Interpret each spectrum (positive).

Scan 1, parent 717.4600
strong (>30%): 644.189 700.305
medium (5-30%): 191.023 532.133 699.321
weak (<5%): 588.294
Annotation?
Tentative composition C42H61N4O6+. A better scan would help confirm this. Much of the strong signal is not assigned to this ion. Eluted at 627 s.

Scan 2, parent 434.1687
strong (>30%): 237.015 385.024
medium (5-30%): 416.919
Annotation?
Tentative composition C22H26F2N3O2S+. A better scan would help confirm this. Much of the strong signal is not assigned to this ion. Eluted at 601 s.

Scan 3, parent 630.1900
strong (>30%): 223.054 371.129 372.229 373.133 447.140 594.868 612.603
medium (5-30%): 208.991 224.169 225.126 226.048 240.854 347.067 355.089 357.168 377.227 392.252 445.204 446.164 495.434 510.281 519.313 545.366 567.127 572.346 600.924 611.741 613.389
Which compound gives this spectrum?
Tentative composition C29H37BrN5O6+. A better scan would help confirm this. Eluted at 607 s.

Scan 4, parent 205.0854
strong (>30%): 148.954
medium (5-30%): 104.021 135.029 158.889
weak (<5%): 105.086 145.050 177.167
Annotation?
Tentative composition C12H13O3+. A better scan would help confirm this. Much of the strong signal is not assigned to this ion. Eluted at 660 s.

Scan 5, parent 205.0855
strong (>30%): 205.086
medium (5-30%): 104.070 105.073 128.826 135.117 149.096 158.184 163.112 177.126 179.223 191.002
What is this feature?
Tentative composition C12H13O3+. A better scan would help confirm this. Eluted at 605 s.

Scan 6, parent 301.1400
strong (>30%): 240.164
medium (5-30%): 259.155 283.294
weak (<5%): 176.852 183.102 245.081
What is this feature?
Ion formula C16H22NaO4+; adduct and structure open. Another ion of the same compound would help confirm this. Eluted at 623 s.

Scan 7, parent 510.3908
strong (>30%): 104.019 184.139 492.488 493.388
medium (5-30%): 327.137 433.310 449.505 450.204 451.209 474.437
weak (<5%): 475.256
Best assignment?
Tentative composition C26H57NO6P+. A better scan would help confirm this. Much of the strong signal is not assigned to this ion. Eluted at 602 s.

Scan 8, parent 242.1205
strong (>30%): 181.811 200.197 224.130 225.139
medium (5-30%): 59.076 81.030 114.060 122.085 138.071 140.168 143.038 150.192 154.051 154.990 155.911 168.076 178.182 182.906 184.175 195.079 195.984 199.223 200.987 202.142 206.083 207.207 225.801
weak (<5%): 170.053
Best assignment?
Tentative composition C12H20NO2S+. A better scan would help confirm this. Much of the strong signal is not assigned to this ion. Eluted at 628 s.

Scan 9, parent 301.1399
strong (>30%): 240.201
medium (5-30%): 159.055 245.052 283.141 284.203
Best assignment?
Tentative composition C16H22NaO4+. A better scan would help confirm this. Eluted at 659 s.

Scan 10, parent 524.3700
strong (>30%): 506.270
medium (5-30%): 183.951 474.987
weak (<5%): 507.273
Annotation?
Tentative composition C26H55NO7P+. Much of the strong signal is not assigned to this ion. Eluted at 598 s.

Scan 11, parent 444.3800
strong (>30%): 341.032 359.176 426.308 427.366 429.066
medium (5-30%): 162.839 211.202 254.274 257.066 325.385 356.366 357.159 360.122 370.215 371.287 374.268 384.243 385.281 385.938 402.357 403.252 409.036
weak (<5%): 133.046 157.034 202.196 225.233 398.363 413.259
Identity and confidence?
Reads as siloxane background ion. A better scan would help confirm this. Eluted at 613 s.

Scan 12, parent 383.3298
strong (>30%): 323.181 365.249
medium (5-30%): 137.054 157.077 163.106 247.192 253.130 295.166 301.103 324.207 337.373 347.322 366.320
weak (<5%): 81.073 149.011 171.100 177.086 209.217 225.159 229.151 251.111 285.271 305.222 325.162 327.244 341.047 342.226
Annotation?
Tentative composition C27H43O+. A better scan would help confirm this. Much of the strong signal is not assigned to this ion. Eluted at 657 s.

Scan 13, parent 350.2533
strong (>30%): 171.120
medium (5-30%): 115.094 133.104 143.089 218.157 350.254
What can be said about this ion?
Candidate ion formulas, none certain: C18H40NOS2+ (82% of fragment height). Eluted at 642 s.

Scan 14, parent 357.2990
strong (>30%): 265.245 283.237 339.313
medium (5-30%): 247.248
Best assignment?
Tentative composition C21H41O4+. Much of the strong signal is not assigned to this ion. Eluted at 594 s.

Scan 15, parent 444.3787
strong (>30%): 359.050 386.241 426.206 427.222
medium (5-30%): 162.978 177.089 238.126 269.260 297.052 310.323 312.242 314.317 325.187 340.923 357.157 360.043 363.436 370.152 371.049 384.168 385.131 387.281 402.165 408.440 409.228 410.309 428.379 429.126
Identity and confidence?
Reads as siloxane background ion. A better scan would help confirm this. Eluted at 592 s.

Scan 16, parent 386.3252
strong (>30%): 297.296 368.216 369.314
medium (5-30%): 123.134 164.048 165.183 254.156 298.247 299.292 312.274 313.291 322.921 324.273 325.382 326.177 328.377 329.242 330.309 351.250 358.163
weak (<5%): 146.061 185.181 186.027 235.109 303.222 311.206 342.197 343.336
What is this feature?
Tentative composition C22H44NO4+. A better scan would help confirm this. Eluted at 589 s.

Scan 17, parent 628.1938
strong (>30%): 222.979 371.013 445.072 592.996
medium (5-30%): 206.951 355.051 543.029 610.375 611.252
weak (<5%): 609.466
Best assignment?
Reads as siloxane background ion. A better scan would help confirm this. Eluted at 607 s.

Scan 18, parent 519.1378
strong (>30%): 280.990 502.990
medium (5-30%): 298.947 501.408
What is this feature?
Reads as siloxane background ion. A better scan would help confirm this. Eluted at 664 s.

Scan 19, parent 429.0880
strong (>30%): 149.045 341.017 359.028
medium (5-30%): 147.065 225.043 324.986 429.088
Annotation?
Reads as siloxane background ion. Eluted at 614 s.

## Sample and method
Acquired on: LTQ Velos ETD
Method: LC-MS/MS lipidomics positive mode
Run type: pooled QC
Dataset: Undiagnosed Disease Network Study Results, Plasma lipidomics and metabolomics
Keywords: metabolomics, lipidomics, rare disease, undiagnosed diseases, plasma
